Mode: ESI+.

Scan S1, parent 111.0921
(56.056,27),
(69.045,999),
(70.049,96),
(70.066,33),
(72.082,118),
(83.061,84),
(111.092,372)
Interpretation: Best ion formula, uncertain: C6H11N2+. (p = 0.85). RT = 8.2 min.
Peak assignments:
69.045 C3H5N2+ loss of C3H6
72.082 C4H10N+ loss of C2HN
83.061 C4H7N2+ loss of C2H4
111.092 C6H11N2+ precursor

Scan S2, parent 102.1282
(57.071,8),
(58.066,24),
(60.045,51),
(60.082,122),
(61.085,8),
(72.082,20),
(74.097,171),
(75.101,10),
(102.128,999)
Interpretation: Best ion formula, uncertain: C6H16N+. Possibly formed in the source. (p = 0.73). RT = 6.8 min.
Peak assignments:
57.071 C4H9+ loss of C2H7N
58.066 C3H8N+ loss of C3H8
60.082 C3H10N+ loss of C3H6
72.082 C4H10N+ loss of C2H6
74.097 C4H12N+ loss of C2H4
102.128 C6H16N+ precursor

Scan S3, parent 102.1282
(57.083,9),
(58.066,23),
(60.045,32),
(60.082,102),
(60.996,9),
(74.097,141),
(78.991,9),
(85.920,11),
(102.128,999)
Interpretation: Best ion formula, uncertain: C6H16N+. (p = 0.73). RT = 8.7 min.
Peak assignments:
58.066 C3H8N+ loss of C3H8
60.082 C3H10N+ loss of C3H6
74.097 C4H12N+ loss of C2H4
102.128 C6H16N+ precursor

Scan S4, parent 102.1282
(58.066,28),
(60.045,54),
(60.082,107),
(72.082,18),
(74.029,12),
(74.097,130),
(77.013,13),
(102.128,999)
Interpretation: Best ion formula, uncertain: C6H16N+. (p = 0.73). RT = 9.4 min.
Peak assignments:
58.066 C3H8N+ loss of C3H8
60.082 C3H10N+ loss of C3H6
72.082 C4H10N+ loss of C2H6
74.097 C4H12N+ loss of C2H4
102.128 C6H16N+ precursor

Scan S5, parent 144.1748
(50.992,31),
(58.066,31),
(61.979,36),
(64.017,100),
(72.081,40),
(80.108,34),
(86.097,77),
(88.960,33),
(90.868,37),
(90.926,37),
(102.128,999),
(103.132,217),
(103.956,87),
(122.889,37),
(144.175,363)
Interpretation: Likely formula C9H21N ([M+H]+, ion C9H22N+). (p = 0.81). RT = 8.0 min.
Peak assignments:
72.081 C4H10N+ loss of C5H12
86.097 C5H12N+ loss of C4H10
102.128 C6H16N+ loss of C3H6
144.175 C9H22N+ precursor
Ranked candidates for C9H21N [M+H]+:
Tripropylamine, CCCN(CCC)CCC, p=0.40
not listed, p=0.60

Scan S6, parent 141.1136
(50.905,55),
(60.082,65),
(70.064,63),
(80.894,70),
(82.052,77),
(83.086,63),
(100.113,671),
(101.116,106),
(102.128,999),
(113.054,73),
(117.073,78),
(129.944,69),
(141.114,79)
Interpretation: Best ion formula, uncertain: C6H13N4+. Another ion of the same compound would help confirm this. Much of the strong signal is not assigned to this ion. RT = 7.4 min

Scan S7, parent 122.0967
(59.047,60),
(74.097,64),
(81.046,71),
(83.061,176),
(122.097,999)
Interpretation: Best ion formula, uncertain: C8H12N+. This scan alone may not settle the call. RT = 8.4 min

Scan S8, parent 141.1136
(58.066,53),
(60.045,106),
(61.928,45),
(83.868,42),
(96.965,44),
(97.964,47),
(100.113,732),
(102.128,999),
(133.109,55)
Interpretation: Small ions: 102.128 C6H16N+, 100.113 C6H14N+, 58.066 C3H8N+. RT = 7.7 min

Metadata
Acquired on: Q Exactive
Study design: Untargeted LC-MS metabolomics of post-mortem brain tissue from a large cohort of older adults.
Run type: blank
Title: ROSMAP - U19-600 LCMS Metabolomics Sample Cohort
